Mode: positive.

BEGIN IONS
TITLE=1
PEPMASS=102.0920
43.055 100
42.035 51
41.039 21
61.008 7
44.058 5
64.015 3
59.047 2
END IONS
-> Tentative composition C5H12NO+. Confidence 0.87. RT 31 s.
Fragment ions: m/z 41.039 C3H5+ loss of C2H7NO | m/z 42.035 C2H4N+ loss of C3H8O | m/z 43.055 C3H7+ loss of C2H5NO

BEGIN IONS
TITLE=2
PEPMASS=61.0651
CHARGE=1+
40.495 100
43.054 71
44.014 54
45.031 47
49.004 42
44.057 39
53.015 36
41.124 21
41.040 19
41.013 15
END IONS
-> Tentative composition C3H9O+. Much of the strong signal is not assigned to this ion. RT 75 s.

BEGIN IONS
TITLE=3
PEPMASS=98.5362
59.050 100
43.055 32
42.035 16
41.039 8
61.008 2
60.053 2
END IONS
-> Unknown. RT 86 s.

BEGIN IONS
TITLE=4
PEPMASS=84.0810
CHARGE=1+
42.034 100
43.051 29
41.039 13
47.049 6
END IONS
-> C5H10N+; most likely C5H9N as [M+H]+. No structure assigned. Confidence 0.87. RT 104 s.
Chance of each structure for C5H9N [M+H]+: Isovaleronitrile, CC(C)CC#N 16% | something else 84%
Fragment ions: m/z 41.039 C3H5+ loss of C2H5N | m/z 42.034 C2H4N+ loss of C3H6

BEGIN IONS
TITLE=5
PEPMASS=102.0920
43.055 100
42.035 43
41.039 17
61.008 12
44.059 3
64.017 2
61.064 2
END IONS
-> Tentative composition C5H12NO+. Confidence 0.87. RT 113 s.
Fragment ions: m/z 41.039 C3H5+ loss of C2H7NO | m/z 42.035 C2H4N+ loss of C3H8O | m/z 43.055 C3H7+ loss of C2H5NO

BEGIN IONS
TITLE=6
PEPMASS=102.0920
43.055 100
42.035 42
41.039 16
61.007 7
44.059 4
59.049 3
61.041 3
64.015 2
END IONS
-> Tentative composition C5H12NO+. Confidence 0.87. RT 142 s.
Fragment ions: m/z 41.039 C3H5+ loss of C2H7NO | m/z 43.055 C3H7+ loss of C2H5NO

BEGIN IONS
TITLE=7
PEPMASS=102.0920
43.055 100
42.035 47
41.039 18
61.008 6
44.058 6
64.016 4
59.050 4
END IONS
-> Tentative composition C5H12NO+. Confidence 0.87. RT 163 s.
Fragment ions: m/z 41.039 C3H5+ loss of C2H7NO | m/z 42.035 C2H4N+ loss of C3H8O | m/z 43.055 C3H7+ loss of C2H5NO

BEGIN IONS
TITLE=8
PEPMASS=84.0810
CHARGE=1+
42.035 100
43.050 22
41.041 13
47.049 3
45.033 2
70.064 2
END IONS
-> Tentative composition C5H10N+. This ion alone may not settle the call. Confidence 0.85. RT 278 s.
Fragment ions: m/z 42.035 C2H4N+ loss of C3H6

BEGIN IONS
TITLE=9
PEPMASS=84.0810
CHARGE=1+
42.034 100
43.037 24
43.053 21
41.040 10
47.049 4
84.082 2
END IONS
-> Tentative composition C5H10N+. This ion alone may not settle the call. Confidence 0.85. RT 340 s.
Fragment ions: m/z 42.034 C2H4N+ loss of C3H6

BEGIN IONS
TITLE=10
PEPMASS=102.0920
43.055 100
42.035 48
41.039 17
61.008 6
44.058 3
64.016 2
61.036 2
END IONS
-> Tentative composition C5H12NO+. Confidence 0.87. RT 502 s.
Fragment ions: m/z 41.039 C3H5+ loss of C2H7NO | m/z 42.035 C2H4N+ loss of C3H8O | m/z 43.055 C3H7+ loss of C2H5NO

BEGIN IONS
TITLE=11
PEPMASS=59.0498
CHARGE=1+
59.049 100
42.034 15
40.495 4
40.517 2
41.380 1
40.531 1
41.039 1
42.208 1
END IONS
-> Tentative composition C3H7O+. RT 539 s.

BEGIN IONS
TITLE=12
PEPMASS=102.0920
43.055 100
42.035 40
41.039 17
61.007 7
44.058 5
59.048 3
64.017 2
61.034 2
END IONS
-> Tentative composition C5H12NO+. Confidence 0.87. RT 546 s.
Fragment ions: m/z 41.039 C3H5+ loss of C2H7NO | m/z 42.035 C2H4N+ loss of C3H8O | m/z 43.055 C3H7+ loss of C2H5NO

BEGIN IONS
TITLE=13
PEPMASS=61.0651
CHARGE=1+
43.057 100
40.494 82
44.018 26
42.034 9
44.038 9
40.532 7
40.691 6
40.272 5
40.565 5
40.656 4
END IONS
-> Tentative composition C3H9O+. This scan alone may not settle the call. RT 562 s.

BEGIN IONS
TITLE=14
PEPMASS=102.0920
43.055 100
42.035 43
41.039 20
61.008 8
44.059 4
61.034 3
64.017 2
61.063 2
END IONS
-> Tentative composition C5H12NO+. Confidence 0.87. RT 574 s.
Fragment ions: m/z 41.039 C3H5+ loss of C2H7NO | m/z 42.035 C2H4N+ loss of C3H8O | m/z 43.055 C3H7+ loss of C2H5NO

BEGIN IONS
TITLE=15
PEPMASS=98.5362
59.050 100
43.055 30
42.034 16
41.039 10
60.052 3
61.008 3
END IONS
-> Not annotated. RT 607 s.

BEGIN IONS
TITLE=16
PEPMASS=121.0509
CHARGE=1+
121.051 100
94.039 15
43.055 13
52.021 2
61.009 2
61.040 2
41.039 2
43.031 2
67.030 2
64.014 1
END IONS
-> Likely Purine, c1ncc2nc[nH]c2n1 or a close isomer (C5H4N4, [M+H]+). RT 619 s.

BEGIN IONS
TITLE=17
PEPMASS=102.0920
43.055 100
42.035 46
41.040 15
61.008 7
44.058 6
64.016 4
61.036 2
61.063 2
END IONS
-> Tentative composition C5H12NO+. Confidence 0.87. RT 630 s.
Fragment ions: m/z 41.040 C3H5+ loss of C2H7NO | m/z 42.035 C2H4N+ loss of C3H8O | m/z 43.055 C3H7+ loss of C2H5NO

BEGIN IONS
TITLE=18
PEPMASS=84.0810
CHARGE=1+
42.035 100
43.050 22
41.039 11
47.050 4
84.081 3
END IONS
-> Tentative composition C5H10N+. This ion alone may not settle the call. RT 639 s.

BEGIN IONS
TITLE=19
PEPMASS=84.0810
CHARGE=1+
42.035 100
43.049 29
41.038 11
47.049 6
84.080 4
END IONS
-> C5H10N+; most likely C5H9N as [M+H]+. No structure assigned. Confidence 0.85. RT 669 s.
Chance of each structure for C5H9N [M+H]+: Isovaleronitrile, CC(C)CC#N 20% | something else 80%
Fragment ions: m/z 41.038 C3H5+ loss of C2H5N | m/z 42.035 C2H4N+ loss of C3H6 | m/z 84.080 C5H10N+ precursor

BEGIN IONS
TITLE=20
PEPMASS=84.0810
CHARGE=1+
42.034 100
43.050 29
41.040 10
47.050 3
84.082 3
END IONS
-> C5H10N+; most likely C5H9N as [M+H]+. No structure assigned. Confidence 0.88. RT 697 s.
Chance of each structure for C5H9N [M+H]+: Isovaleronitrile, CC(C)CC#N 20% | something else 80%
Fragment ions: m/z 41.040 C3H5+ loss of C2H5N | m/z 42.034 C2H4N+ loss of C3H6 | m/z 84.082 C5H10N+ precursor

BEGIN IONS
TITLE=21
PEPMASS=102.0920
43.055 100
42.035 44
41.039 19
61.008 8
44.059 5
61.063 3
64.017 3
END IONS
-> Composition C5H12NO+; not identified further. This ion alone may not settle the call. RT 709 s.

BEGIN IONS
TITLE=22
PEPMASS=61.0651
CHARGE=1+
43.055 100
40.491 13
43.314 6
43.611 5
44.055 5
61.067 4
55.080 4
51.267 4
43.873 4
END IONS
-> Tentative composition C3H9O+. Confidence 0.52. RT 718 s.
Chance of each structure for C3H8O [M+H]+: Methoxyethane, CCOC 26% | something else 74%
Fragment ions: m/z 43.055 C3H7+ loss of H2O

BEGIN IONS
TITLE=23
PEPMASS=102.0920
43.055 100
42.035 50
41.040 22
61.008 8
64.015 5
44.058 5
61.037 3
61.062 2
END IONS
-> Tentative composition C5H12NO+. Confidence 0.87. RT 739 s.
Fragment ions: m/z 42.035 C2H4N+ loss of C3H8O | m/z 43.055 C3H7+ loss of C2H5NO

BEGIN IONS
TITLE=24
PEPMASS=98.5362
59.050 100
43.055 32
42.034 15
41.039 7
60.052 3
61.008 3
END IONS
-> Not annotated. RT 760 s.

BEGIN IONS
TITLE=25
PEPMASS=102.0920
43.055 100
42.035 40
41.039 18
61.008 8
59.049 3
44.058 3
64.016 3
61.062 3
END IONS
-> Tentative composition C5H12NO+. Confidence 0.87. RT 761 s.
Fragment ions: m/z 41.039 C3H5+ loss of C2H7NO | m/z 43.055 C3H7+ loss of C2H5NO

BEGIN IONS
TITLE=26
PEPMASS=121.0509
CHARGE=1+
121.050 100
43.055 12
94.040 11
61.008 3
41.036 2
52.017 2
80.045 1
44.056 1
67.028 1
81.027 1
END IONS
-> Composition C5H5N4+; not identified further. RT 805 s.

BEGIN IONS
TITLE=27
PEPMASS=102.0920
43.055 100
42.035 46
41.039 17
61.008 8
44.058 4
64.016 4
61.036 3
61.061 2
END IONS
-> Tentative composition C5H12NO+. Confidence 0.87. RT 850 s.
Fragment ions: m/z 41.039 C3H5+ loss of C2H7NO | m/z 42.035 C2H4N+ loss of C3H8O | m/z 43.055 C3H7+ loss of C2H5NO

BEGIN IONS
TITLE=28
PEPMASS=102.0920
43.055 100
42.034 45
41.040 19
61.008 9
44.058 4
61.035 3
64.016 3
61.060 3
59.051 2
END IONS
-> Tentative composition C5H12NO+. Confidence 0.87. RT 896 s.
Fragment ions: m/z 42.034 C2H4N+ loss of C3H8O | m/z 43.055 C3H7+ loss of C2H5NO

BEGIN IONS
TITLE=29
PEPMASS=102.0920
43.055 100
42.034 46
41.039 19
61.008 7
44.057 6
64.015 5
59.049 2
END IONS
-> Tentative composition C5H12NO+. Confidence 0.87. RT 918 s.
Fragment ions: m/z 41.039 C3H5+ loss of C2H7NO | m/z 42.034 C2H4N+ loss of C3H8O | m/z 43.055 C3H7+ loss of C2H5NO

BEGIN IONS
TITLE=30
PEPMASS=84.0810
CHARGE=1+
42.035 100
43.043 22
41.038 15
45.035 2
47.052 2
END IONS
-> C5H10N+; most likely C5H9N as [M+H]+. No structure assigned. Likely class: Organonitrogen compounds. Confidence 0.85. RT 926 s.
Chance of each structure for C5H9N [M+H]+: Isovaleronitrile, CC(C)CC#N 20% | something else 80%
Fragment ions: m/z 41.038 C3H5+ loss of C2H5N | m/z 42.035 C2H4N+ loss of C3H6

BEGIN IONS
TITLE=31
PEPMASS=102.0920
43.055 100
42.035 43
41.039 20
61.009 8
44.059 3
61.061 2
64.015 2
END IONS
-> Tentative composition C5H12NO+. Confidence 0.87. RT 939 s.
Fragment ions: m/z 41.039 C3H5+ loss of C2H7NO | m/z 42.035 C2H4N+ loss of C3H8O | m/z 43.055 C3H7+ loss of C2H5NO

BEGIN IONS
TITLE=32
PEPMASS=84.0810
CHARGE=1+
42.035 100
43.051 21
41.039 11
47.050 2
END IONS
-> C5H10N+; most likely C5H9N as [M+H]+. No structure assigned. Likely class: Organonitrogen compounds. Confidence 0.88. RT 947 s.
Chance of each structure for C5H9N [M+H]+: Isovaleronitrile, CC(C)CC#N 21% | something else 79%
Fragment ions: m/z 41.039 C3H5+ loss of C2H5N | m/z 42.035 C2H4N+ loss of C3H6

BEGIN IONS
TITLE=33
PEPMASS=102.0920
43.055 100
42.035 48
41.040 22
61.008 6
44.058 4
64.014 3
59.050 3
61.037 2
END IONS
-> Tentative composition C5H12NO+. Confidence 0.87. RT 975 s.
Fragment ions: m/z 41.040 C3H5+ loss of C2H7NO | m/z 42.035 C2H4N+ loss of C3H8O | m/z 43.055 C3H7+ loss of C2H5NO

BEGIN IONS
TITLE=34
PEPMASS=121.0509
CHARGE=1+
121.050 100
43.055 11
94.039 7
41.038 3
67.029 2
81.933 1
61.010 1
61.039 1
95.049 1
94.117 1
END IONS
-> Composition C5H5N4+; not identified further. RT 984 s.

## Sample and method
Source: Fraxinus excelsior
MS platform: 6520 Q-TOF LC/MS (Agilent)
Extract: 80% methanol
Material: leaf
Health: low susceptibility to ash dieback (tolerant)
Genotype: tree genotype E
Dataset: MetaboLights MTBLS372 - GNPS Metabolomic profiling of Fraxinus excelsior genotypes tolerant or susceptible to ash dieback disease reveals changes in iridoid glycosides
Keywords: Fraxinus excelsior
